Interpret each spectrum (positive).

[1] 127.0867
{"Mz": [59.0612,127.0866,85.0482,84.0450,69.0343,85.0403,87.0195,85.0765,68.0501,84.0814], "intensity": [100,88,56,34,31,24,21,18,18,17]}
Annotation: Likely formula C6H10N2O ([M+H]+, ion C6H11N2O+). Estimated probability 0.85. RT = 13.8 min.
Peak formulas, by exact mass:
- 127.0866 C6H11N2O+ precursor
- 85.0765 C4H9N2+ (C2H2O lost)
- 85.0403 C3H5N2O+ (C3H6 lost)
- 84.0814 C5H10N+ (HNCO lost)
- 84.0450 C4H6NO+ (C2H5N lost)
- 69.0343 C4H5O+ (C2H6N2 lost)
- 68.0501 C4H6N+ (C2H5NO lost)
- 59.0612 C2H7N2+ (C4H4O lost)
Possible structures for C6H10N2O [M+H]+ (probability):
- 2,4-dimethyl-4,5-dihydro-1H-pyrimidin-6-one, CC1=NC(C)CC(=O)N1: 25%
- 2-methyl-1,4,5,6-tetrahydro-1,3-diazepin-7-one, CC1=NCCCC(=O)N1: 6%
- not listed: 69%

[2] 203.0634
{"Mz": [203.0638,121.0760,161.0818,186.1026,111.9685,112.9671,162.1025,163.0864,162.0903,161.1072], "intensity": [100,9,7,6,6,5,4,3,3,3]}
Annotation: Unknown. RT = 13.8 min

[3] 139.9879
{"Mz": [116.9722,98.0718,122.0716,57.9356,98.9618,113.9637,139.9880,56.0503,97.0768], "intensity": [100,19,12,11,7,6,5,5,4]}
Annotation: Likely nickel adduct ion: NiC4H6N2+. Estimated probability 0.60. RT = 13.2 min

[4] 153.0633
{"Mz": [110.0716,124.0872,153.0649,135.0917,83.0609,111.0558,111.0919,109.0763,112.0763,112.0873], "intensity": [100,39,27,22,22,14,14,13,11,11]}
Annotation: Low-mass fragments fit 111.0558 C5H7N2O+, 83.0609 C4H7N2+. RT = 13.8 min

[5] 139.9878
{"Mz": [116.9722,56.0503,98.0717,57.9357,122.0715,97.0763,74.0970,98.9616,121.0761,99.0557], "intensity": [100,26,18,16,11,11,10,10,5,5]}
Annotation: Likely nickel adduct ion: NiC4H6N2+. Estimated probability 0.60. RT = 13.7 min

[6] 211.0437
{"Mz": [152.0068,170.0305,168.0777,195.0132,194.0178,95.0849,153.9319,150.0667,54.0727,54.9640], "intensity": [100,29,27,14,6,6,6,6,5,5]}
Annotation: Tentative formulas, best first: C5H8N4NaO4+ 0.08. RT = 13.7 min

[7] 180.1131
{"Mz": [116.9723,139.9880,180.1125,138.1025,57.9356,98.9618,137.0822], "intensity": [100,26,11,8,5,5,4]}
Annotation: Ion formula C9H14N3O+; adduct and structure open. Another ion of the same compound would help confirm this. Some main peaks are unassigned, so the spectrum may be mixed. RT = 13.7 min

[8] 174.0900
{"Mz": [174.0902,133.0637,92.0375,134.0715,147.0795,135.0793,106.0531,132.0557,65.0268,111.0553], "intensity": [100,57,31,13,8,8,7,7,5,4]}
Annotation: Losses from the precursor: HCN to 147.0795. Low-mass fragments fit 134.0715 C7H8N3+, 132.0557 C7H6N3+. RT = 13.5 min

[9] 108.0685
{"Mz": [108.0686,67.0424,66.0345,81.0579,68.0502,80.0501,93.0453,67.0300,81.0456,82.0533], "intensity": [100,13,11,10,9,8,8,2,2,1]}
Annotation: Losses from the precursor: HCN to 81.0579. Low-mass fragments fit 93.0453 C5H5N2+, 81.0456 C4H5N2+, 80.0501 C5H6N+, 68.0502 C4H6N+, 67.0300 C3H3N2+, 66.0345 C4H4N+. RT = 13.3 min

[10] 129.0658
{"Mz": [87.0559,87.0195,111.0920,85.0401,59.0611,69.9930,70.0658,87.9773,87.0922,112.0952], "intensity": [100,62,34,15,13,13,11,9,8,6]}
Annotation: Likely formula C5H8N2O2 ([M+H]+, ion C5H9N2O2+). Estimated probability 0.76. RT = 13.8 min.
Peak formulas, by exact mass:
- 87.0559 C3H7N2O+ (C2H2O lost)
- 87.0195 C2H3N2O2+ (C3H6 lost)
- 85.0401 C3H5N2O+ (C2H4O lost)
- 70.0658 C4H8N+ (CHNO2 lost)
- 69.9930 C2NO2+ (C3H9N lost)
- 59.0611 C2H7N2+ (C3H2O2 lost)

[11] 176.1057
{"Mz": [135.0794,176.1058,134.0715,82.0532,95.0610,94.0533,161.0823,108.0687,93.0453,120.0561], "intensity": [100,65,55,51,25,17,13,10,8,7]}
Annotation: Low-mass fragments fit 134.0715 C7H8N3+, 120.0561 C6H6N3+. RT = 13.4 min

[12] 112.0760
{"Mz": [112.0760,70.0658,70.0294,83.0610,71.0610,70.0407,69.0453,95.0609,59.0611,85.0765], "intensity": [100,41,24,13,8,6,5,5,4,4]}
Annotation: Likely formula C6H9NO ([M+H]+, ion C6H10NO+). Estimated probability 0.79. RT = 13.8 min.
Peak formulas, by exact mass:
- 112.0760 C6H10NO+ precursor
- 70.0658 C4H8N+ (C2H2O lost)
- 70.0294 C3H4NO+ (C3H6 lost)

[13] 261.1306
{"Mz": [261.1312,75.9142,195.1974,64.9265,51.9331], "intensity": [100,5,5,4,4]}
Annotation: Best ion formula, uncertain: C10H22NaO6+. Another ion of the same compound would help confirm this. RT = 13.7 min

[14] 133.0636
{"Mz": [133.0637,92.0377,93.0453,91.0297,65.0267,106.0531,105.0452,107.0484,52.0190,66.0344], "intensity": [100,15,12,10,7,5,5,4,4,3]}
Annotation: Losses from the precursor: HCN to 106.0531. Low-mass fragments fit 105.0452 C6H5N2+, 93.0453 C5H5N2+, 91.0297 C5H3N2+, 66.0344 C4H4N+. RT = 13.3 min

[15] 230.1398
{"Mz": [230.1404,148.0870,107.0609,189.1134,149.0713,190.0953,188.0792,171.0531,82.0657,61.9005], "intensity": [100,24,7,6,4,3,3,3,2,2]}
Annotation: Best ion formula, uncertain: C12H16N5+. Estimated probability 0.66. RT = 13.7 min.
Peak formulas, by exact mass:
- 230.1404 C12H16N5+ precursor
- 189.1134 C10H13N4+ (C2H3N lost)
- 148.0870 C8H10N3+ (C4H6N2 lost)
- 107.0609 C6H7N2+
- 82.0657 C5H8N+
Possible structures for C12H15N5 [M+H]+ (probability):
- Cc1cc(Nc2cc(C)nc(C)n2)nc(C)n1: 32%
- not listed: 68%

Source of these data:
Instrument: Q Exactive
Method: C18 RP UHPLC, Q Exactive, positive mode
Run type: blank
Data set: Lab Serum Samples 11122019
